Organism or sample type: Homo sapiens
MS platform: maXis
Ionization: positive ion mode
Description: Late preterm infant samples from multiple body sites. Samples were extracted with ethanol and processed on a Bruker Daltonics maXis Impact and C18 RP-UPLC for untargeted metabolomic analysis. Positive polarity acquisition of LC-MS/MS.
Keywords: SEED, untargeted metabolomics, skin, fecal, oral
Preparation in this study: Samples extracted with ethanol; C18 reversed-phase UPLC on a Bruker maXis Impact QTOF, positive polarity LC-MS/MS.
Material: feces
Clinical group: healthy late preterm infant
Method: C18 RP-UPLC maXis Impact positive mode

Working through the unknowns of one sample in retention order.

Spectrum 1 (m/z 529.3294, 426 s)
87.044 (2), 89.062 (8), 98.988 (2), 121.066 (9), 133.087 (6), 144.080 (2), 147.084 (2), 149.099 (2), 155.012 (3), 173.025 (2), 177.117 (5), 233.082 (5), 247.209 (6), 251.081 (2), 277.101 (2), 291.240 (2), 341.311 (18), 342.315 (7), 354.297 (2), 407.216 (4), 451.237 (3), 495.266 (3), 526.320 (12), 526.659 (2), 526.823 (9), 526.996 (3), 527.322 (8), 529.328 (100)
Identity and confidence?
Tentative composition C26H51NaO7P+. Another ion of the same compound would help confirm this.

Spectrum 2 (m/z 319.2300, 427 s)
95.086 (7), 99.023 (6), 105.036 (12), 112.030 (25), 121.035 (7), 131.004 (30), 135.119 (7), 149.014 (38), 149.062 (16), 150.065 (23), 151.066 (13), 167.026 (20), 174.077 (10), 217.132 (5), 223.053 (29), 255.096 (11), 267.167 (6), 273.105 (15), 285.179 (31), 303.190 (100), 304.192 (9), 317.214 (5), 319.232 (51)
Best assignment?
Tentative composition C20H31O3+. This scan alone may not settle the call. Some main peaks are unassigned, so the spectrum may be mixed.

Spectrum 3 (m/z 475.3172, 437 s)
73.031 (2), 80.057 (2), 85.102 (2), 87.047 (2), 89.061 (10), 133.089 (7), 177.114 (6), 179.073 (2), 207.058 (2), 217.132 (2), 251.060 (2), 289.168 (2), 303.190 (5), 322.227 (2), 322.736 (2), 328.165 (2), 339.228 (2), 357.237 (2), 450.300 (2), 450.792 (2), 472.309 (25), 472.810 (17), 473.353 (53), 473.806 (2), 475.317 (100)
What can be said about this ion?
Tentative composition C27H43N2O5+. This spectrum alone may not be enough to confirm it.
